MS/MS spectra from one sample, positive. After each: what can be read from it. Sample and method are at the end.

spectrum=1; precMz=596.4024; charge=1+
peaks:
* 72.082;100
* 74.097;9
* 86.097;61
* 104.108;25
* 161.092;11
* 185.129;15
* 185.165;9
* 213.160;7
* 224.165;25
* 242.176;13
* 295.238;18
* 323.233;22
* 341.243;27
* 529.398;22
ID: By mass alone: 161.092 C6H13N2O3+, 104.108 C5H14NO+. Eluted at 62.5 min.

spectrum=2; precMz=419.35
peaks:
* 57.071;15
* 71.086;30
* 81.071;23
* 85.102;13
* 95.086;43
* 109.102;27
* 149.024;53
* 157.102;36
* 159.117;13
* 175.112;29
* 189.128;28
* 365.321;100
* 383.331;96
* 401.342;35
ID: By mass alone: 159.117 C12H15+, 157.102 C12H13+, 109.102 C8H13+, 85.102 C6H13+. Eluted at 62.6 min.

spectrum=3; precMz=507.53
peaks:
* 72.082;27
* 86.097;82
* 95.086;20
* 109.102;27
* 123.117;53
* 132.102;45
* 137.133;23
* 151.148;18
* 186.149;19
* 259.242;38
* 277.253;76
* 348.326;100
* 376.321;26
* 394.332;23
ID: By mass alone: 151.148 C11H19+, 137.133 C10H17+, 132.102 C6H14NO2+, 123.117 C9H15+, 109.102 C8H13+, 95.086 C7H11+. Eluted at 62.6 min.

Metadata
Species: Aspergillus terreus
Instrument: Q Exactive
Study design: Fungal artificial chromosome mass spectrometry (FAC-MS) study in which Aspergillus species extracts are used to detect metabolites from heterologously expressed biosynthetic gene clusters. Runs cover A. aculeatus, A. terreus and A. wentii, four each.
Dataset: FAC-MS A terreus
Keywords: FAC-MS
